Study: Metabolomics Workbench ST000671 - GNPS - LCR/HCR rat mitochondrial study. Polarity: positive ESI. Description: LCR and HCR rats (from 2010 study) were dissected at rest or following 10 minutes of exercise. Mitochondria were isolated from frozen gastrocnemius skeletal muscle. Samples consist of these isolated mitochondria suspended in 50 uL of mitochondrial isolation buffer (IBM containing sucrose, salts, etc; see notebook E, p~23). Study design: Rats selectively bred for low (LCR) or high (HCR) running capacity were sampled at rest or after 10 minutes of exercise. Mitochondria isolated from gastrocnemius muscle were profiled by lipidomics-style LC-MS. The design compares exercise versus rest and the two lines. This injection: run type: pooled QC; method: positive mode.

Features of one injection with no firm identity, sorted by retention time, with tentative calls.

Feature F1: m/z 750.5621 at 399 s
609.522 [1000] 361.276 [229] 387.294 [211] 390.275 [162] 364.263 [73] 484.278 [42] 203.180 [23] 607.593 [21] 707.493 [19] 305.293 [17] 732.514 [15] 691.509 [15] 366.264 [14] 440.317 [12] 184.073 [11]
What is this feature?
Tentative composition C40H81NO9P+. Estimated probability 0.73.
Assigned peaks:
  387.294 = C28H37N+•
  390.275 = C20H41NO4P+
  609.522 = C34H74O6P+

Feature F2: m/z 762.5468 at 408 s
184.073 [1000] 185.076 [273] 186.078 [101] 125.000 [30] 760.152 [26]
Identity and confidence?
Tentative composition C44H77NO7P+. Estimated probability 0.78.
Assigned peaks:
  184.073 = C5H15NO4P+

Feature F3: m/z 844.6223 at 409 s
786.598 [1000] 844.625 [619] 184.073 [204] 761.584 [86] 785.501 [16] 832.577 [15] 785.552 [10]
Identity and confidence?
Likely formula C48H88NO7P ([M+Na]+, ion C48H88NNaO7P+). Estimated probability 0.81.
Assigned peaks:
  786.598 = C48H83O6P+•
  844.625 = C48H88NNaO7P+ precursor

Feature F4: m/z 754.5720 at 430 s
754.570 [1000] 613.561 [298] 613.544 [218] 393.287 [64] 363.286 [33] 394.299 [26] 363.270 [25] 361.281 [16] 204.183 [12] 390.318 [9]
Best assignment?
Tentative composition C43H81NO7P+.

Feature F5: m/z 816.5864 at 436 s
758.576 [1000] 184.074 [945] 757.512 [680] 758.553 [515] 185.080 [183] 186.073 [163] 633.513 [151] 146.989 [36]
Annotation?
Tentative composition C46H84NNaO7P+. Likely class: Glycerophospholipids. Estimated probability 0.76.
Assigned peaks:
  185.080 = C9H13O4+
  186.073 = C6H13NNaO4+
  757.512 = C43H75NaO7P+

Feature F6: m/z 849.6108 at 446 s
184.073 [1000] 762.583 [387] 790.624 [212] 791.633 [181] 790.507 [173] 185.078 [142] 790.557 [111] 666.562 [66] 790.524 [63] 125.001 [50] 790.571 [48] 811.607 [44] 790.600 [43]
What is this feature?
Probably PC 40:7, C48H82NO8P, as [M+NH4]+. Estimated probability 0.80.
Assigned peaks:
  125.001 = C2H6O4P+
  184.073 = C5H15NO4P+
  790.571 = C46H81NO7P+

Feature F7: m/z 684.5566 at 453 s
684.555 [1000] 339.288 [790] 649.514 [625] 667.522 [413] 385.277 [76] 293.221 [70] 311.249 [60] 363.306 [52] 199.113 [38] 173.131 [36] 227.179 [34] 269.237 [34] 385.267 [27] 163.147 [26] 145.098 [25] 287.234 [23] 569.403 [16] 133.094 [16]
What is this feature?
Ion formula C43H74NO5+; adduct and structure open.

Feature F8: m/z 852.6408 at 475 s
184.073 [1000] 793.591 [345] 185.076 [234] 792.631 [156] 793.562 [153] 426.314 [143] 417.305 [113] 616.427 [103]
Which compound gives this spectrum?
Tentative composition C49H91NO8P+. Estimated probability 0.72.
Assigned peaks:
  184.073 = C5H15NO4P+
  417.305 = C29H39NO+•
  792.631 = C47H87NO6P+

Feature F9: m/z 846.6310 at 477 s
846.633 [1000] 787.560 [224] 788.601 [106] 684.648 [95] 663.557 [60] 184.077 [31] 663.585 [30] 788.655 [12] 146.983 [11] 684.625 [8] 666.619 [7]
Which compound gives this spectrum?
Likely formula C48H90NO7P ([M+Na]+, ion C48H90NNaO7P+). Estimated probability 0.72.
Assigned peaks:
  146.983 = C4H4O4P+
  184.077 = C12H10NO+
  787.560 = C45H81NaO7P+
  846.633 = C48H90NNaO7P+ precursor

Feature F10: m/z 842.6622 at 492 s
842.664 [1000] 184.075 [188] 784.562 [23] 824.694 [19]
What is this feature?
Likely formula C48H92NO8P ([M+H]+, ion C48H93NO8P+). Estimated probability 0.92.
Assigned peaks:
  184.075 = C12H10NO+
  842.664 = C48H93NO8P+ precursor

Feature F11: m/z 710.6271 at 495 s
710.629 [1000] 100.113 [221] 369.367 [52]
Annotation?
Tentative composition C43H84NO6+. Estimated probability 0.53.
Assigned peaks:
  100.113 = C6H14N+
  710.629 = C43H84NO6+ precursor

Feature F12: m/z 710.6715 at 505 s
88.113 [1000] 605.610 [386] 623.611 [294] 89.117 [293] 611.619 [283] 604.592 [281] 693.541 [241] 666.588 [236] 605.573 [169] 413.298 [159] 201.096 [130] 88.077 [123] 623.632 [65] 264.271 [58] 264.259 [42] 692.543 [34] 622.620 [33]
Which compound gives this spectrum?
Fragments with one fitting formula: 88.113 C5H14N+, 88.077 C4H10NO+. No confident formula. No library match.

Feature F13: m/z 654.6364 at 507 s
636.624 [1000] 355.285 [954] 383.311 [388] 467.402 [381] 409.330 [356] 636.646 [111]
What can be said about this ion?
Tentative composition C41H84NO4+.

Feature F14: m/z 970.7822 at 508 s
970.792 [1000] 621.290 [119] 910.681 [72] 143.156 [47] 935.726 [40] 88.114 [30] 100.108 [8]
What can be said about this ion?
Tentative composition C63H104NO6+.

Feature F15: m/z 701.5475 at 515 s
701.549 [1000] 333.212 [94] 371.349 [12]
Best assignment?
Ion formula C45H74NaO4+; adduct and structure open. This ion alone may not settle the call.

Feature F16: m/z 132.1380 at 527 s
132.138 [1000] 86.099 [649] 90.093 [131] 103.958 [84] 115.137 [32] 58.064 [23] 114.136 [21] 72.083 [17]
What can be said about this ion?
Tentative composition C7H18NO+. The call may need more than this one scan.

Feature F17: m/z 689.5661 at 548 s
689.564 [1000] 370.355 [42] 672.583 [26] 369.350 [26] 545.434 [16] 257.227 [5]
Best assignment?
Tentative composition C41H78NaO6+.
Assigned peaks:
  257.227 = C19H29+
  689.564 = C41H78NaO6+ precursor

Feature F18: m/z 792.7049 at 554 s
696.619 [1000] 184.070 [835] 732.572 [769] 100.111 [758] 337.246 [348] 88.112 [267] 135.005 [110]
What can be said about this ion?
Fragments with one fitting formula: 100.111 C6H14N+, 88.112 C5H14N+. No confident formula. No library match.

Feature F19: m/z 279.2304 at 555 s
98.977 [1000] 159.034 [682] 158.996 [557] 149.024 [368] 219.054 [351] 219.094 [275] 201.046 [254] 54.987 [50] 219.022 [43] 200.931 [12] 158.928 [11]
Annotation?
Tentative composition C18H31O2+. The call may need more than this one scan. Some main peaks are unassigned, so the spectrum may be mixed.

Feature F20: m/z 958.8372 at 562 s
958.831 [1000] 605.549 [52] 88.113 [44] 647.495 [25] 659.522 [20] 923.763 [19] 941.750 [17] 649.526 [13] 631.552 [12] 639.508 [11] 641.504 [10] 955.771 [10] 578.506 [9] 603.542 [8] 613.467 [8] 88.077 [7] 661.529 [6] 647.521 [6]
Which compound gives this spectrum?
Fragments with one fitting formula: 88.113 C5H14N+, 88.077 C4H10NO+. No confident formula. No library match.

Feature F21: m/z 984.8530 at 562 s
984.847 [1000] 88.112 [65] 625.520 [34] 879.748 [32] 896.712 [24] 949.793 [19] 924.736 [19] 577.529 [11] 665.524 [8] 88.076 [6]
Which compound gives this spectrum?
Fragments with one fitting formula: 88.112 C5H14N+, 88.076 C4H10NO+. No confident formula. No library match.

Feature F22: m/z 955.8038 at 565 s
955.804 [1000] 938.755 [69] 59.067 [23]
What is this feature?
Ion formula C59H107N2O7+; adduct and structure open. This ion alone may not settle the call.

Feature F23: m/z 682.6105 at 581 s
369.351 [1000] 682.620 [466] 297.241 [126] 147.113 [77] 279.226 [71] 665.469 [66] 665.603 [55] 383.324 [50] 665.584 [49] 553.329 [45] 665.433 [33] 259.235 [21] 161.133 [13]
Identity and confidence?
Candidate ion formulas, none certain: C40H80N3O5+, score 0.18. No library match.

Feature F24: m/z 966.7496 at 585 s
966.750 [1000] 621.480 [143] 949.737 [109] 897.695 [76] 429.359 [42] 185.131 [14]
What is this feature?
Tentative composition C63H100NO6+. A better scan would help confirm this.

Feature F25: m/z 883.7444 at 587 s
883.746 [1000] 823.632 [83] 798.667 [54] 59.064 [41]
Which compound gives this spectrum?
Tentative composition C55H99N2O6+. This ion alone may not settle the call.
